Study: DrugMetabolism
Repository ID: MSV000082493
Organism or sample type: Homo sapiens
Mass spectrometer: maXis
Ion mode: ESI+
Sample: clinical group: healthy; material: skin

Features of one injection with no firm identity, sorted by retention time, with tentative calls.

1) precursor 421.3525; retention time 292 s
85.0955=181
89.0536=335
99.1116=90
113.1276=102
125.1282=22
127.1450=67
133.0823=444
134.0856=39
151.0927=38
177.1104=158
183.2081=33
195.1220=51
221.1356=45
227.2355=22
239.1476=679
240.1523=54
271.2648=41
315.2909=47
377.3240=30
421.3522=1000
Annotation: Composition C23H49O6+; not identified further. This scan alone may not settle the call.

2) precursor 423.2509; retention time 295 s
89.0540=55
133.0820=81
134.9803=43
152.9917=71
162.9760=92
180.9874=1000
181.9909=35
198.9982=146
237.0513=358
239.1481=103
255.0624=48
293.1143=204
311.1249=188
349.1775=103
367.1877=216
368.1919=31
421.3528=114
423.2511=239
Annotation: Mass differences fit C4H8 to 367.1877. Likely dibutyl 2-dibutoxyphosphorylbutanedioate, CCCCOC(=O)CC(C(=O)OCCCC)P(=O)(OCCCC)OCCCC (C20H39O7P, [M+H]+). Estimated probability 0.76.
Possible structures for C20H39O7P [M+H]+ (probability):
0.76 dibutyl 2-dibutoxyphosphorylbutanedioate, CCCCOC(=O)CC(C(=O)OCCCC)P(=O)(OCCCC)OCCCC
0.24 other

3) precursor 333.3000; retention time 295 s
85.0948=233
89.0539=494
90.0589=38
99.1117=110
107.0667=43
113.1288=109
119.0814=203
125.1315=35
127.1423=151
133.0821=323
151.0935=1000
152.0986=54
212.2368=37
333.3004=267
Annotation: Best ion formula, uncertain: C19H41O4+. This scan alone may not settle the call. Some main peaks are unassigned, so the spectrum may be mixed.

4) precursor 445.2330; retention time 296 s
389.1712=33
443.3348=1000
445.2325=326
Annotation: Composition C20H39NaO7P+; not identified further. Another ion of the same compound would help confirm this. Some main peaks are unassigned, so the spectrum may be mixed.

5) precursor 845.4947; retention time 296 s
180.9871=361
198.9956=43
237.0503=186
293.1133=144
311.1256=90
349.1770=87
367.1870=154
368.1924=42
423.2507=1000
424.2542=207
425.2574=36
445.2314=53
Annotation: Best ion formula, uncertain: C40H79O14P2+. Estimated probability 0.66.

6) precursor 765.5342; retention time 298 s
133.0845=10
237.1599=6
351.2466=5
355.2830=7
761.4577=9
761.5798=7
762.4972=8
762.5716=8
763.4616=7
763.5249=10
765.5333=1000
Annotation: Best ion formula, uncertain: C42H79NaO8P+. Another ion of the same compound would help confirm this.

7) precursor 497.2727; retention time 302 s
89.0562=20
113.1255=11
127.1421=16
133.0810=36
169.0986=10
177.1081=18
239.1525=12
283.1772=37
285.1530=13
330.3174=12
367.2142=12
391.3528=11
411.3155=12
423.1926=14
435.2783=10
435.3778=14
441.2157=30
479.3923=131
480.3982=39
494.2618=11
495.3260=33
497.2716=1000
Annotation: Composition C24H42NaO9+; not identified further. Another ion of the same compound would help confirm this.

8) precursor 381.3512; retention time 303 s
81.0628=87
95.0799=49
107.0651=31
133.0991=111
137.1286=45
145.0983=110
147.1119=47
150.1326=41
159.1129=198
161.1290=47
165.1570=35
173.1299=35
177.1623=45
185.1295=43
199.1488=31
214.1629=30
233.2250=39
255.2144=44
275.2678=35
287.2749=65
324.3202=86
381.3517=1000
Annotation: Best ion formula, uncertain: C28H45+.

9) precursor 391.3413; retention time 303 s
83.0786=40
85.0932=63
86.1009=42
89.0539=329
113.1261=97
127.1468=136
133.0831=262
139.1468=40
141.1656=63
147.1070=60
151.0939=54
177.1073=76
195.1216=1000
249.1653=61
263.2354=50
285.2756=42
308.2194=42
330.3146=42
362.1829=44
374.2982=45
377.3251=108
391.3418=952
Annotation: C22H47O5+; most likely C22H46O5 as [M+H]+. No structure assigned. Class: Organooxygen compounds. Estimated probability 0.79.
Possible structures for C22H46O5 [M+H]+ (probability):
0.38 2-[2-[2-(2-tetradecoxyethoxy)ethoxy]ethoxy]ethanol, CCCCCCCCCCCCCCOCCOCCOCCOCCO
0.08 2-[2-[2-(2-tetradecan-6-yloxyethoxy)ethoxy]ethoxy]ethanol, CCCCCCCCC(CCCCC)OCCOCCOCCOCCO
0.06 2-[2-[2-(2-tetradecan-7-yloxyethoxy)ethoxy]ethoxy]ethanol, CCCCCCCC(CCCCCC)OCCOCCOCCOCCO
0.48 other

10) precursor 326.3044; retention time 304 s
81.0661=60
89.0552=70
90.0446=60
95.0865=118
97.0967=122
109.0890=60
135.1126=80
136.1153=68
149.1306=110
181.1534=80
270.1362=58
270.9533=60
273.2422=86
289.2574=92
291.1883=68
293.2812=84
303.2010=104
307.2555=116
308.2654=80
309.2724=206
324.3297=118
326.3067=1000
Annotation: Best ion formula, uncertain: C20H40NO2+.

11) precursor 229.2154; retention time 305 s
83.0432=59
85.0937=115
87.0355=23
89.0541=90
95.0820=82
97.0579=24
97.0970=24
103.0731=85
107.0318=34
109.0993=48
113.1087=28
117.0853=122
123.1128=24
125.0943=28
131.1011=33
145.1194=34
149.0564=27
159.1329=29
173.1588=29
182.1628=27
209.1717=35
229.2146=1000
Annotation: Composition C14H29O2+; not identified further. This scan alone may not settle the call.

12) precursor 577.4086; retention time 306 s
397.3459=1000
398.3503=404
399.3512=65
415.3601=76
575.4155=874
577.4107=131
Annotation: Mass differences fit C6H12O6 to 397.3459. Best ion formula, uncertain: C34H57O7+. This scan alone may not settle the call. Estimated probability 0.78.
Possible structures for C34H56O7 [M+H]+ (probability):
0.16 CC1CCC2(CC3CC4C5CCC6CC(OC7OC(CO)C(O)C(O)C7O)CCC6(C)C5CCC4(C)C3C2C)OC1
0.10 CC(C)C(C)CCC(C)C1CCC2C3CC=C4CC(OC5OC(CO)C(O)C(O)C5O)CCC4(C)C3C(=O)CC12C
0.74 other

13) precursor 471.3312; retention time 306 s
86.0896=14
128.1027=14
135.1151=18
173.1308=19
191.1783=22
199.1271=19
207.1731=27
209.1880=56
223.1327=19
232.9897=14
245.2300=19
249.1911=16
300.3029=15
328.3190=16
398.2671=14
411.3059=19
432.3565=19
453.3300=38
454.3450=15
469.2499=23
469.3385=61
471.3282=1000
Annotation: Mass differences fit C2H4O2 to 411.3059. Formula: undetermined. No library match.

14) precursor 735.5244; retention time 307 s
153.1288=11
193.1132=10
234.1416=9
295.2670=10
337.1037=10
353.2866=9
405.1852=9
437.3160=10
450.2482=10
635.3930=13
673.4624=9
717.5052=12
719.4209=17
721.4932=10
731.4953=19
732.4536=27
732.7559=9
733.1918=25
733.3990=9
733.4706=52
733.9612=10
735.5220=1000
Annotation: Best ion formula, uncertain: C37H76NaO12+. Another ion of the same compound would help confirm this.

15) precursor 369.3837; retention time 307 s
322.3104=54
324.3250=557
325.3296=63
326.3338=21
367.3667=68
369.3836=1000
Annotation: Mass differences fit C2H7N to 324.3250. [M+H]+ of C23H48N2O; a weak lead is Stearamidopropyl dimethylamine, CCCCCCCCCCCCCCCCCC(=O)NCCCN(C)C or something close to it. Class: Fatty Acyls. Estimated probability 0.68.
Possible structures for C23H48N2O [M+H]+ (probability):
0.68 Stearamidopropyl dimethylamine, CCCCCCCCCCCCCCCCCC(=O)NCCCN(C)C
0.32 other

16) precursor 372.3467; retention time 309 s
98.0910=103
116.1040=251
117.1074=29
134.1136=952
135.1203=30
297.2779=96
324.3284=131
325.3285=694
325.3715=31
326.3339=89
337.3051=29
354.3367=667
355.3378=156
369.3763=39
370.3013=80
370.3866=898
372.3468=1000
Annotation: Mass differences fit H2O to 354.3367. C22H46NO3+; most likely C22H45NO3 as [M+H]+. No structure assigned. Some main peaks are unassigned, so the spectrum may be mixed.

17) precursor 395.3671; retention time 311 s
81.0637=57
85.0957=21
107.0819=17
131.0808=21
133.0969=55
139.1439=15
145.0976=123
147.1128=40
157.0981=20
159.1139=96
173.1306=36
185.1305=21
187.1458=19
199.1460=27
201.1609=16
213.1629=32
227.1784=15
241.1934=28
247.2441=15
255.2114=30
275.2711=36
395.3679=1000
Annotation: Best ion formula, uncertain: C29H47+.

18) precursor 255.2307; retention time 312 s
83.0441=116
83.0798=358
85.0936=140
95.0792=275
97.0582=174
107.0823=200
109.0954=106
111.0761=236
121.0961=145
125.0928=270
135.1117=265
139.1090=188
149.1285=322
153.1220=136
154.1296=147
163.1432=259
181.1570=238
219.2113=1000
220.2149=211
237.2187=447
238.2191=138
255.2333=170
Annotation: Mass differences fit H2O to 237.2187. Composition C16H31O2+; not identified further. Some main peaks are unassigned, so the spectrum may be mixed.

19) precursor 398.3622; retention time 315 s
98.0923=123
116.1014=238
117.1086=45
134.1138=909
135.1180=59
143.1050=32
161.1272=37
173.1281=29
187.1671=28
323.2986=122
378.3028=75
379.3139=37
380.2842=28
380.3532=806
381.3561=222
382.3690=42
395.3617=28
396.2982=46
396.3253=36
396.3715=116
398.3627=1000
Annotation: Mass differences fit H2O to 380.3532. Best ion formula, uncertain: C24H48NO3+. This scan alone may not settle the call.

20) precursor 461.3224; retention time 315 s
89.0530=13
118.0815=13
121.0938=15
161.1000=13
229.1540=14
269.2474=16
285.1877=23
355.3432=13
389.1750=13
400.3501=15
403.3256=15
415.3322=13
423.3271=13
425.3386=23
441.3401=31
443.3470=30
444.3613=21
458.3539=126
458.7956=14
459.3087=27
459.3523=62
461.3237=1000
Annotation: Best ion formula, uncertain: C28H45O5+. This scan alone may not settle the call.

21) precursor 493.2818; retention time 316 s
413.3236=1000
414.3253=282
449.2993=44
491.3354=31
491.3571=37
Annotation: Mass differences fit SO3 to 413.3236. C22H46NaO8S+; most likely C22H46O8S as [M+Na]+. No structure assigned. Class: Organic sulfuric acids and derivatives. Estimated probability 0.81.
Possible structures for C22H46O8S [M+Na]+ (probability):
0.51 CCCCCCCCCCCCCCOCCOCCOCCOCCOS(=O)(=O)O
0.49 other

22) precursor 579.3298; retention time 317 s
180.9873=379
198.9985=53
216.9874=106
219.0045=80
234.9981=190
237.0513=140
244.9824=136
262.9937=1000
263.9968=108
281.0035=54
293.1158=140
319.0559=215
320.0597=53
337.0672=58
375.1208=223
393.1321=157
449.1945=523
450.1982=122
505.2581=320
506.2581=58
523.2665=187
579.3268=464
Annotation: Mass differences fit C4H8 to 523.2665. Best ion formula, uncertain: C28H52O10P+. Estimated probability 0.67.
